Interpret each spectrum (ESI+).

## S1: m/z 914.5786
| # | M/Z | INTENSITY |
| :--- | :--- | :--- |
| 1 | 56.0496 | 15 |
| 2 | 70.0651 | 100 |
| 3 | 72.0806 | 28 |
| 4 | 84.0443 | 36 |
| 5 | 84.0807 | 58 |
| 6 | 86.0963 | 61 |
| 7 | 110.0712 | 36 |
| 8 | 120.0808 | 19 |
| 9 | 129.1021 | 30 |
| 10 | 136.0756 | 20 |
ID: By mass alone: 136.0756 C8H10NO+, 129.1021 C6H13N2O+, 110.0712 C5H8N3+, 86.0963 C5H12N+, 84.0807 C5H10N+, 84.0443 C4H6NO+, 72.0806 C4H10N+, 70.0651 C4H8N+. Often a marker: 136.0756 (tyrosine immonium), 110.0712 (histidine immonium), 86.0963 (leucine or isoleucine immonium); isomers are possible. No formula scored well. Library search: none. Observed at 4.8 min.

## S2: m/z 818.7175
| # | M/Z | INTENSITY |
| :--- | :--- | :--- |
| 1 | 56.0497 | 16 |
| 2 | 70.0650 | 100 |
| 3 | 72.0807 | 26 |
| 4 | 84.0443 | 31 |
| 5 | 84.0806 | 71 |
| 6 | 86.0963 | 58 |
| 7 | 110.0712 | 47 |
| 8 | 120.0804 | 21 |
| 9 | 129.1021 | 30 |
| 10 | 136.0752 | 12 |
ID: By mass alone: 129.1021 C6H13N2O+, 120.0804 C8H10N+, 110.0712 C5H8N3+, 86.0963 C5H12N+, 84.0806 C5H10N+, 84.0443 C4H6NO+, 72.0807 C4H10N+, 70.0650 C4H8N+. Often a marker: 120.0804 (phenylalanine immonium), 110.0712 (histidine immonium), 86.0963 (leucine or isoleucine immonium); isomers are possible. No formula scored well. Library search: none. Observed at 4.8 min.

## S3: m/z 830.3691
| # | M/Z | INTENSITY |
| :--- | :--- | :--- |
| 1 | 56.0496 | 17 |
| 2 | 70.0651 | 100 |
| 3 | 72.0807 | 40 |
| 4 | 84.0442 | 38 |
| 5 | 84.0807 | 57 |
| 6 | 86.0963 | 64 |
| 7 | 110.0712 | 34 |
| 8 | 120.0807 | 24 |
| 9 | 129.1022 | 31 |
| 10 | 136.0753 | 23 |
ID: By mass alone: 129.1022 C6H13N2O+, 120.0807 C8H10N+, 110.0712 C5H8N3+, 86.0963 C5H12N+, 84.0807 C5H10N+, 84.0442 C4H6NO+, 72.0807 C4H10N+, 70.0651 C4H8N+. Often a marker: 120.0807 (phenylalanine immonium), 110.0712 (histidine immonium), 86.0963 (leucine or isoleucine immonium); isomers are possible. No formula scored well. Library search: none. Observed at 4.8 min.

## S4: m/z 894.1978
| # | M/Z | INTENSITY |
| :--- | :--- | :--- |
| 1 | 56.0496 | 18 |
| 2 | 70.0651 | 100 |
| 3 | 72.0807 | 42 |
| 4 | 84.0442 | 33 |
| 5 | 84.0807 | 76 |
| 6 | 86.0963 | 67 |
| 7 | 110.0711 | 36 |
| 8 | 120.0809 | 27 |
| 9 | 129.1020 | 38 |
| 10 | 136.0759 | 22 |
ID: By mass alone: 129.1020 C6H13N2O+, 120.0809 C8H10N+, 110.0711 C5H8N3+, 86.0963 C5H12N+, 84.0807 C5H10N+, 84.0442 C4H6NO+, 72.0807 C4H10N+, 70.0651 C4H8N+. Often a marker: 120.0809 (phenylalanine immonium), 110.0711 (histidine immonium), 86.0963 (leucine or isoleucine immonium); isomers are possible. No formula scored well. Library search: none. Observed at 4.8 min.

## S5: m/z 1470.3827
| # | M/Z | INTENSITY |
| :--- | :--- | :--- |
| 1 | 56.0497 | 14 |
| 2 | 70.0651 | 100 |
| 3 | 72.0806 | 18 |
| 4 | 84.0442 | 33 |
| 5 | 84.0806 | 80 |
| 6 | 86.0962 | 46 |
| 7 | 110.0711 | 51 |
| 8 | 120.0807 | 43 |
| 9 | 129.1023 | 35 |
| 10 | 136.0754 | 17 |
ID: By mass alone: 129.1023 C6H13N2O+, 120.0807 C8H10N+, 110.0711 C5H8N3+, 86.0962 C5H12N+, 84.0806 C5H10N+, 84.0442 C4H6NO+, 72.0806 C4H10N+, 70.0651 C4H8N+. Often a marker: 120.0807 (phenylalanine immonium), 110.0711 (histidine immonium), 86.0962 (leucine or isoleucine immonium); isomers are possible. No formula scored well. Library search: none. Observed at 4.9 min.

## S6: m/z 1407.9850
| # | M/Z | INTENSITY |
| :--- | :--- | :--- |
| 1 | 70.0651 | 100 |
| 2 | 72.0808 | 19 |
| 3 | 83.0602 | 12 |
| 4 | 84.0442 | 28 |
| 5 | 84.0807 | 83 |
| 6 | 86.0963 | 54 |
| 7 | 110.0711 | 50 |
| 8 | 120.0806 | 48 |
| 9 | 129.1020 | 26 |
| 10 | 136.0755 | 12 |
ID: By mass alone: 129.1020 C6H13N2O+, 120.0806 C8H10N+, 110.0711 C5H8N3+, 86.0963 C5H12N+, 84.0807 C5H10N+, 84.0442 C4H6NO+, 72.0808 C4H10N+, 70.0651 C4H8N+. Often a marker: 120.0806 (phenylalanine immonium), 110.0711 (histidine immonium), 86.0963 (leucine or isoleucine immonium); isomers are possible. No formula scored well. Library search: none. Observed at 4.9 min.

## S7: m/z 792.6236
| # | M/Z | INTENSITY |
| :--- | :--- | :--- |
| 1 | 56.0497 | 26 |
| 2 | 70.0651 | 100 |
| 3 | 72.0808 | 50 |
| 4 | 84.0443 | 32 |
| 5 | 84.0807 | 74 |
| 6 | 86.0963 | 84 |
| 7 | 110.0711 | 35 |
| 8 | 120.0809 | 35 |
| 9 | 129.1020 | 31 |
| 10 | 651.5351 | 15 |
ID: By mass alone: 129.1020 C6H13N2O+, 120.0809 C8H10N+, 110.0711 C5H8N3+, 86.0963 C5H12N+, 84.0807 C5H10N+, 84.0443 C4H6NO+, 72.0808 C4H10N+, 70.0651 C4H8N+. Often a marker: 120.0809 (phenylalanine immonium), 110.0711 (histidine immonium), 86.0963 (leucine or isoleucine immonium); isomers are possible. No formula scored well. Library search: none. Observed at 5.0 min.

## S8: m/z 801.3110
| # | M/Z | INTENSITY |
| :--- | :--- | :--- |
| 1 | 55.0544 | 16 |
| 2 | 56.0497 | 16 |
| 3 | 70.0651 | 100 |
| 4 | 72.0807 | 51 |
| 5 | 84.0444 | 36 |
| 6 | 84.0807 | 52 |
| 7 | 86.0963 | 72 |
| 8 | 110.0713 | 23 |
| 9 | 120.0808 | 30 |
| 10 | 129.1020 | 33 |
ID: By mass alone: 129.1020 C6H13N2O+, 120.0808 C8H10N+, 110.0713 C5H8N3+, 86.0963 C5H12N+, 84.0807 C5H10N+, 84.0444 C4H6NO+, 72.0807 C4H10N+, 70.0651 C4H8N+. Often a marker: 120.0808 (phenylalanine immonium), 110.0713 (histidine immonium), 86.0963 (leucine or isoleucine immonium); isomers are possible. No formula scored well. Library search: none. Observed at 5.0 min.

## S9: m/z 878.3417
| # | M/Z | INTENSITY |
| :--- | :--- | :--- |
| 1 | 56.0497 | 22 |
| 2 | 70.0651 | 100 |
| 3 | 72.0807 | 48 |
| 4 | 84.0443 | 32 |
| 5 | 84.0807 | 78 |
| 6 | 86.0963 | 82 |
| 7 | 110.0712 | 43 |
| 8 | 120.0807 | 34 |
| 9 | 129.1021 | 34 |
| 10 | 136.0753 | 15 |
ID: By mass alone: 129.1021 C6H13N2O+, 120.0807 C8H10N+, 110.0712 C5H8N3+, 86.0963 C5H12N+, 84.0807 C5H10N+, 84.0443 C4H6NO+, 72.0807 C4H10N+, 70.0651 C4H8N+. Often a marker: 120.0807 (phenylalanine immonium), 110.0712 (histidine immonium), 86.0963 (leucine or isoleucine immonium); isomers are possible. No formula scored well. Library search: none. Observed at 5.0 min.

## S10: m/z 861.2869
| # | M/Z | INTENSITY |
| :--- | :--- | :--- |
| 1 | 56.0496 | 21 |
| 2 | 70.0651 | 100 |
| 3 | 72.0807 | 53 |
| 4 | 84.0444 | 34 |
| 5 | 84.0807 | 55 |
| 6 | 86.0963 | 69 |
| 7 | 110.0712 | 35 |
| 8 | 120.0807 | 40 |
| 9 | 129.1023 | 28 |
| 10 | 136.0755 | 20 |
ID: By mass alone: 129.1023 C6H13N2O+, 120.0807 C8H10N+, 110.0712 C5H8N3+, 86.0963 C5H12N+, 84.0807 C5H10N+, 84.0444 C4H6NO+, 72.0807 C4H10N+, 70.0651 C4H8N+. Often a marker: 120.0807 (phenylalanine immonium), 110.0712 (histidine immonium), 86.0963 (leucine or isoleucine immonium); isomers are possible. No formula scored well. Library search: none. Observed at 5.0 min.

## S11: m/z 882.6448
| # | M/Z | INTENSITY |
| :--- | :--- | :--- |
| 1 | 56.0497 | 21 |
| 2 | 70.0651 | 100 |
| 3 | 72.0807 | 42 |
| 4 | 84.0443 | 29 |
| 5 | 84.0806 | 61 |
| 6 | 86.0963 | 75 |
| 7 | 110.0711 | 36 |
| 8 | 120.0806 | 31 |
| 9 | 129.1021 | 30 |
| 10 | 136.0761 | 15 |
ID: By mass alone: 129.1021 C6H13N2O+, 120.0806 C8H10N+, 110.0711 C5H8N3+, 86.0963 C5H12N+, 84.0806 C5H10N+, 84.0443 C4H6NO+, 72.0807 C4H10N+, 70.0651 C4H8N+. Often a marker: 120.0806 (phenylalanine immonium), 110.0711 (histidine immonium), 86.0963 (leucine or isoleucine immonium); isomers are possible. No formula scored well. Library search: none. Observed at 5.0 min.

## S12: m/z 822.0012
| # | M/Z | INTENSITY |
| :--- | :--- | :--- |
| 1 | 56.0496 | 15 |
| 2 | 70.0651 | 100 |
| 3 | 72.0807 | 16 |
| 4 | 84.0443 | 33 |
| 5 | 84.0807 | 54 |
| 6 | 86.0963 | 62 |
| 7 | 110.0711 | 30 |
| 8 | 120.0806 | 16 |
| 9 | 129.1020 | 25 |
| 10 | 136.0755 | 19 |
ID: By mass alone: 136.0755 C8H10NO+, 129.1020 C6H13N2O+, 110.0711 C5H8N3+, 86.0963 C5H12N+, 84.0807 C5H10N+, 84.0443 C4H6NO+, 72.0807 C4H10N+, 70.0651 C4H8N+. Often a marker: 136.0755 (tyrosine immonium), 110.0711 (histidine immonium), 86.0963 (leucine or isoleucine immonium); isomers are possible. No formula scored well. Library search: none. Observed at 5.0 min.

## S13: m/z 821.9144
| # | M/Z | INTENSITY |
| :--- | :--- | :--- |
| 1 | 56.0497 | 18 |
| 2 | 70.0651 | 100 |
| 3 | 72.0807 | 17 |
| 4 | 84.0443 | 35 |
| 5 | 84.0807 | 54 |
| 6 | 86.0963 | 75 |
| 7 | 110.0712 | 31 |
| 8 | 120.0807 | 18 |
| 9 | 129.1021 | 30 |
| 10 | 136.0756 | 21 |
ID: By mass alone: 136.0756 C8H10NO+, 129.1021 C6H13N2O+, 110.0712 C5H8N3+, 86.0963 C5H12N+, 84.0807 C5H10N+, 84.0443 C4H6NO+, 70.0651 C4H8N+, 56.0497 C3H6N+. Often a marker: 136.0756 (tyrosine immonium), 110.0712 (histidine immonium), 86.0963 (leucine or isoleucine immonium); isomers are possible. No formula scored well. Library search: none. Observed at 5.0 min.

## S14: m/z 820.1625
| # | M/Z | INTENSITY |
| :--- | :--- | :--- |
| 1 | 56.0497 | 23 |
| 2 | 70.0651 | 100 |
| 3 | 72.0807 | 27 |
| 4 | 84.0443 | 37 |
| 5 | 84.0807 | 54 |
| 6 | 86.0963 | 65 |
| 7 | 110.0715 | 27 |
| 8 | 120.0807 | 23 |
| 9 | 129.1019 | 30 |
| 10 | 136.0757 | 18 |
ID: By mass alone: 129.1019 C6H13N2O+, 120.0807 C8H10N+, 110.0715 C5H8N3+, 86.0963 C5H12N+, 84.0807 C5H10N+, 84.0443 C4H6NO+, 72.0807 C4H10N+, 70.0651 C4H8N+. Often a marker: 120.0807 (phenylalanine immonium), 110.0715 (histidine immonium), 86.0963 (leucine or isoleucine immonium); isomers are possible. No formula scored well. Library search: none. Observed at 5.0 min.

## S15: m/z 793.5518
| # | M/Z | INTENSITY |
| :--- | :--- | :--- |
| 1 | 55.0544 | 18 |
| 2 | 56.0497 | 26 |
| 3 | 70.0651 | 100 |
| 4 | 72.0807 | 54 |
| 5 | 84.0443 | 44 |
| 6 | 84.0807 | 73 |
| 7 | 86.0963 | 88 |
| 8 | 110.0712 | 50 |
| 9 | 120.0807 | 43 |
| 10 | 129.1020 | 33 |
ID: By mass alone: 129.1020 C6H13N2O+, 120.0807 C8H10N+, 110.0712 C5H8N3+, 86.0963 C5H12N+, 84.0807 C5H10N+, 84.0443 C4H6NO+, 72.0807 C4H10N+, 70.0651 C4H8N+. Often a marker: 120.0807 (phenylalanine immonium), 110.0712 (histidine immonium), 86.0963 (leucine or isoleucine immonium); isomers are possible. No formula scored well. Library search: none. Observed at 5.0 min.

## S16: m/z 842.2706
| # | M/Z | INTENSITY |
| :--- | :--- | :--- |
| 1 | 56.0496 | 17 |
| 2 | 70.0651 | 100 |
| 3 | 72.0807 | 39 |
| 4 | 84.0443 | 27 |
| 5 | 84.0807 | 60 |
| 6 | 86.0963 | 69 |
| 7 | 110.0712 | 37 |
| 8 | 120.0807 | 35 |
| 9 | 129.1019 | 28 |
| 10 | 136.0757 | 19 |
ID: By mass alone: 129.1019 C6H13N2O+, 120.0807 C8H10N+, 110.0712 C5H8N3+, 86.0963 C5H12N+, 84.0807 C5H10N+, 84.0443 C4H6NO+, 72.0807 C4H10N+, 70.0651 C4H8N+. Often a marker: 120.0807 (phenylalanine immonium), 110.0712 (histidine immonium), 86.0963 (leucine or isoleucine immonium); isomers are possible. No formula scored well. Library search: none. Observed at 5.0 min.

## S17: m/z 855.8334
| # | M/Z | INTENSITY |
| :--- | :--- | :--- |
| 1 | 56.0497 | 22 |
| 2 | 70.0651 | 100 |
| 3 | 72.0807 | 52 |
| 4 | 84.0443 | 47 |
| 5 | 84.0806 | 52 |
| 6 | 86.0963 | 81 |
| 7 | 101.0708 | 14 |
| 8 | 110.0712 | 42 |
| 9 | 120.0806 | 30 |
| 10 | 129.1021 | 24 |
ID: By mass alone: 129.1021 C6H13N2O+, 120.0806 C8H10N+, 110.0712 C5H8N3+, 86.0963 C5H12N+, 84.0806 C5H10N+, 84.0443 C4H6NO+, 72.0807 C4H10N+, 70.0651 C4H8N+. Often a marker: 120.0806 (phenylalanine immonium), 110.0712 (histidine immonium), 86.0963 (leucine or isoleucine immonium); isomers are possible. No formula scored well. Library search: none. Observed at 5.1 min.

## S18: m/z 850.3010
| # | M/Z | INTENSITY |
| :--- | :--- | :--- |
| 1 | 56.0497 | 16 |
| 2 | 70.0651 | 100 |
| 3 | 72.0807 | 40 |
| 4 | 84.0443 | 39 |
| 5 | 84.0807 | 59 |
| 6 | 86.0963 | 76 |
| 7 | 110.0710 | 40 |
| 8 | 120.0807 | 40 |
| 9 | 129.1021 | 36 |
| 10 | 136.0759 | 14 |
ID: By mass alone: 129.1021 C6H13N2O+, 120.0807 C8H10N+, 110.0710 C5H8N3+, 86.0963 C5H12N+, 84.0807 C5H10N+, 84.0443 C4H6NO+, 72.0807 C4H10N+, 70.0651 C4H8N+. Often a marker: 120.0807 (phenylalanine immonium), 110.0710 (histidine immonium), 86.0963 (leucine or isoleucine immonium); isomers are possible. No formula scored well. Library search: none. Observed at 5.1 min.

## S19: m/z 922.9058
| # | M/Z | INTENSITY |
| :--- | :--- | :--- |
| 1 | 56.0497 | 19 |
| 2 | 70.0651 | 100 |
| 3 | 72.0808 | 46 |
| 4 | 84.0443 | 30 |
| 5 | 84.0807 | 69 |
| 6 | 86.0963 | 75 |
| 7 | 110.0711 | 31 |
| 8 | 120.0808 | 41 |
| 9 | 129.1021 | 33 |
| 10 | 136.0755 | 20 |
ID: By mass alone: 129.1021 C6H13N2O+, 120.0808 C8H10N+, 110.0711 C5H8N3+, 86.0963 C5H12N+, 84.0807 C5H10N+, 84.0443 C4H6NO+, 72.0808 C4H10N+, 70.0651 C4H8N+. Often a marker: 120.0808 (phenylalanine immonium), 110.0711 (histidine immonium), 86.0963 (leucine or isoleucine immonium); isomers are possible. No formula scored well. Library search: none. Observed at 5.1 min.

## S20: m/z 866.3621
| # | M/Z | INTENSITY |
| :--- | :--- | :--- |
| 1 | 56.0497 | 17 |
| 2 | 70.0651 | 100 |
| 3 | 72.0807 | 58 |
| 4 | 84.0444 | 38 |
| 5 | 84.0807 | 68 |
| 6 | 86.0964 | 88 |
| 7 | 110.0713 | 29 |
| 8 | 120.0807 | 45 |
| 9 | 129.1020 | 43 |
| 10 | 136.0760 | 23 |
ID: By mass alone: 129.1020 C6H13N2O+, 120.0807 C8H10N+, 110.0713 C5H8N3+, 86.0964 C5H12N+, 84.0807 C5H10N+, 84.0444 C4H6NO+, 72.0807 C4H10N+, 70.0651 C4H8N+. Often a marker: 120.0807 (phenylalanine immonium), 110.0713 (histidine immonium), 86.0964 (leucine or isoleucine immonium); isomers are possible. No formula scored well. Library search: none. Observed at 5.1 min.

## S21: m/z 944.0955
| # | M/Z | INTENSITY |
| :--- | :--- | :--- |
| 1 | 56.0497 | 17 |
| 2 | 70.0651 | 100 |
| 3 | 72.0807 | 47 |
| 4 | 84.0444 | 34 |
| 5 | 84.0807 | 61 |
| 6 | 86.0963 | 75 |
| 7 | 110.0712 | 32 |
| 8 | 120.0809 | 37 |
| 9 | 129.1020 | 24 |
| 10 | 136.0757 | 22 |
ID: By mass alone: 129.1020 C6H13N2O+, 120.0809 C8H10N+, 110.0712 C5H8N3+, 86.0963 C5H12N+, 84.0807 C5H10N+, 84.0444 C4H6NO+, 72.0807 C4H10N+, 70.0651 C4H8N+. Often a marker: 120.0809 (phenylalanine immonium), 110.0712 (histidine immonium), 86.0963 (leucine or isoleucine immonium); isomers are possible. No formula scored well. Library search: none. Observed at 5.1 min.

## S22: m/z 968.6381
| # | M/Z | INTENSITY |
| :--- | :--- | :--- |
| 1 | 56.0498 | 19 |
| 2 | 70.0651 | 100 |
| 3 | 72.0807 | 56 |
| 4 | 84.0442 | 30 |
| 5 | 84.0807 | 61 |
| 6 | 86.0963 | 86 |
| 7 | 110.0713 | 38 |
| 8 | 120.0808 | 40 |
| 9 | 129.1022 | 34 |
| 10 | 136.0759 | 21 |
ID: By mass alone: 129.1022 C6H13N2O+, 120.0808 C8H10N+, 110.0713 C5H8N3+, 86.0963 C5H12N+, 84.0807 C5H10N+, 84.0442 C4H6NO+, 72.0807 C4H10N+, 70.0651 C4H8N+. Often a marker: 120.0808 (phenylalanine immonium), 110.0713 (histidine immonium), 86.0963 (leucine or isoleucine immonium); isomers are possible. No formula scored well. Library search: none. Observed at 5.1 min.

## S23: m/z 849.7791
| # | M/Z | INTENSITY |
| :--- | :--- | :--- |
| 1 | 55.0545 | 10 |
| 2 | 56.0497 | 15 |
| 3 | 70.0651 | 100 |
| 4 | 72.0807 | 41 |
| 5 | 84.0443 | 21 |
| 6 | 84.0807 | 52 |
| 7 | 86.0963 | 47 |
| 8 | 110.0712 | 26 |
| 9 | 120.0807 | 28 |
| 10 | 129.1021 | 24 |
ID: By mass alone: 129.1021 C6H13N2O+, 120.0807 C8H10N+, 110.0712 C5H8N3+, 86.0963 C5H12N+, 84.0807 C5H10N+, 84.0443 C4H6NO+, 72.0807 C4H10N+, 70.0651 C4H8N+. Often a marker: 120.0807 (phenylalanine immonium), 110.0712 (histidine immonium), 86.0963 (leucine or isoleucine immonium); isomers are possible. No formula scored well. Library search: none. Observed at 5.1 min.

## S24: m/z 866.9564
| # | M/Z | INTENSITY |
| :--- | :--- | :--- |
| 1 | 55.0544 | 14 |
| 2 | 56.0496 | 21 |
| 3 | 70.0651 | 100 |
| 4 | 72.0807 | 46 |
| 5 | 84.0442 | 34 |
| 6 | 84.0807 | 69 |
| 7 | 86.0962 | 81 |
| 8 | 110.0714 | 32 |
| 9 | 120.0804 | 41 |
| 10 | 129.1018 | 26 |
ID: By mass alone: 129.1018 C6H13N2O+, 120.0804 C8H10N+, 110.0714 C5H8N3+, 86.0962 C5H12N+, 84.0807 C5H10N+, 84.0442 C4H6NO+, 72.0807 C4H10N+, 70.0651 C4H8N+. Often a marker: 120.0804 (phenylalanine immonium), 110.0714 (histidine immonium), 86.0962 (leucine or isoleucine immonium); isomers are possible. No formula scored well. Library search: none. Observed at 5.1 min.

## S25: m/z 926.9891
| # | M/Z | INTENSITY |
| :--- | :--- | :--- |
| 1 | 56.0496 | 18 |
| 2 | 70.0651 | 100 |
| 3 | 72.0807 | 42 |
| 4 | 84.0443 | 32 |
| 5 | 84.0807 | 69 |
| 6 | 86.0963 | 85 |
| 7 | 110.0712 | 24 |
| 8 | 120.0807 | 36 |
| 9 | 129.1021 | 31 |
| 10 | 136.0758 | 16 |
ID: By mass alone: 129.1021 C6H13N2O+, 120.0807 C8H10N+, 110.0712 C5H8N3+, 86.0963 C5H12N+, 84.0807 C5H10N+, 84.0443 C4H6NO+, 72.0807 C4H10N+, 70.0651 C4H8N+. Often a marker: 120.0807 (phenylalanine immonium), 110.0712 (histidine immonium), 86.0963 (leucine or isoleucine immonium); isomers are possible. No formula scored well. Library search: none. Observed at 5.2 min.

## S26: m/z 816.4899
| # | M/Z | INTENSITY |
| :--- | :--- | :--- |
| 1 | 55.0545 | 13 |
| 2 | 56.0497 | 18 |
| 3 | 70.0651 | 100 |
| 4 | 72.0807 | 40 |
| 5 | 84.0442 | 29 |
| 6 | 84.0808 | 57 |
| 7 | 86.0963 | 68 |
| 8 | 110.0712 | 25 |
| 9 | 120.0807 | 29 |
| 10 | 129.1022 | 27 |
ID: By mass alone: 129.1022 C6H13N2O+, 120.0807 C8H10N+, 110.0712 C5H8N3+, 86.0963 C5H12N+, 84.0808 C5H10N+, 84.0442 C4H6NO+, 72.0807 C4H10N+, 70.0651 C4H8N+. Often a marker: 120.0807 (phenylalanine immonium), 110.0712 (histidine immonium), 84.0808 (lysine or pipecolate immonium); isomers are possible. No formula scored well. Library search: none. Observed at 5.2 min.

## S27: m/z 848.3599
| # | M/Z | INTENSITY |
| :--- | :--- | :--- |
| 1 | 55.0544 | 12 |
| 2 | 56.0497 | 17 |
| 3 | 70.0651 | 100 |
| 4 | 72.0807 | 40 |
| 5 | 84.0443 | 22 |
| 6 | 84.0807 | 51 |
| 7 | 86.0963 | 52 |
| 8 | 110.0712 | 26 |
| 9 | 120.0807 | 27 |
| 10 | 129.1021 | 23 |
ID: By mass alone: 129.1021 C6H13N2O+, 120.0807 C8H10N+, 110.0712 C5H8N3+, 86.0963 C5H12N+, 84.0807 C5H10N+, 84.0443 C4H6NO+, 72.0807 C4H10N+, 70.0651 C4H8N+. Often a marker: 120.0807 (phenylalanine immonium), 110.0712 (histidine immonium), 86.0963 (leucine or isoleucine immonium); isomers are possible. No formula scored well. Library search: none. Observed at 5.2 min.

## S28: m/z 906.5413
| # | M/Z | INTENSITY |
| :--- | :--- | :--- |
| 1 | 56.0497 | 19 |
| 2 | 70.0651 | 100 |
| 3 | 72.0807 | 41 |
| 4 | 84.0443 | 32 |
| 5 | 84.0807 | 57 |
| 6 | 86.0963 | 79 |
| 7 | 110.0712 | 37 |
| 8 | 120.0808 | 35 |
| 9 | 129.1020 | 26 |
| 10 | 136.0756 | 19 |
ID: By mass alone: 129.1020 C6H13N2O+, 120.0808 C8H10N+, 110.0712 C5H8N3+, 86.0963 C5H12N+, 84.0807 C5H10N+, 84.0443 C4H6NO+, 72.0807 C4H10N+, 70.0651 C4H8N+. Often a marker: 120.0808 (phenylalanine immonium), 110.0712 (histidine immonium), 86.0963 (leucine or isoleucine immonium); isomers are possible. No formula scored well. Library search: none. Observed at 5.2 min.

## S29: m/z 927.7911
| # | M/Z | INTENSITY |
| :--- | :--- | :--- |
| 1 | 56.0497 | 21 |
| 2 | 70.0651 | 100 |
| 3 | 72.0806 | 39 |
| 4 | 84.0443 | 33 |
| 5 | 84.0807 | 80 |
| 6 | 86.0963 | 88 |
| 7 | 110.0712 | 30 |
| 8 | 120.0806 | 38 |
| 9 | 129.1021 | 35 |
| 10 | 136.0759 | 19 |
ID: By mass alone: 129.1021 C6H13N2O+, 120.0806 C8H10N+, 110.0712 C5H8N3+, 86.0963 C5H12N+, 84.0807 C5H10N+, 84.0443 C4H6NO+, 72.0806 C4H10N+, 70.0651 C4H8N+. Often a marker: 120.0806 (phenylalanine immonium), 110.0712 (histidine immonium), 86.0963 (leucine or isoleucine immonium); isomers are possible. No formula scored well. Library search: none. Observed at 5.2 min.

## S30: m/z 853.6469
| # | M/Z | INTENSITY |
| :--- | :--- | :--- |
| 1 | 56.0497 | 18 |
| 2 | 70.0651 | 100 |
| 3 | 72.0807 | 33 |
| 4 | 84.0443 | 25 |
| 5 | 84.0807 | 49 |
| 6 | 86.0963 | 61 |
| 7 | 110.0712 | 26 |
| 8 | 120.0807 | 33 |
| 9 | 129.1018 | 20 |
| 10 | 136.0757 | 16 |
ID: By mass alone: 129.1018 C6H13N2O+, 120.0807 C8H10N+, 110.0712 C5H8N3+, 86.0963 C5H12N+, 84.0807 C5H10N+, 84.0443 C4H6NO+, 72.0807 C4H10N+, 70.0651 C4H8N+. Often a marker: 120.0807 (phenylalanine immonium), 110.0712 (histidine immonium), 86.0963 (leucine or isoleucine immonium); isomers are possible. No formula scored well. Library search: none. Observed at 5.2 min.

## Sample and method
Species: Mus musculus
Acquired on: Q Exactive
Preparation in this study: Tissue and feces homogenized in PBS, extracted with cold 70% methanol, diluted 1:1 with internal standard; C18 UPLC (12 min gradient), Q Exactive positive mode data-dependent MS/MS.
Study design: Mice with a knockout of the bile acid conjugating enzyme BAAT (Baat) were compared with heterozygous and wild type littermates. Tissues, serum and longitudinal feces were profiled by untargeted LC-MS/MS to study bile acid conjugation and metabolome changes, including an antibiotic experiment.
Run details: genotype: wild type; material: kidney; extract: 70% methanol
Data set: BAAT knockout mouse metabolome
Keywords: Mouse, bile acid, BAAT
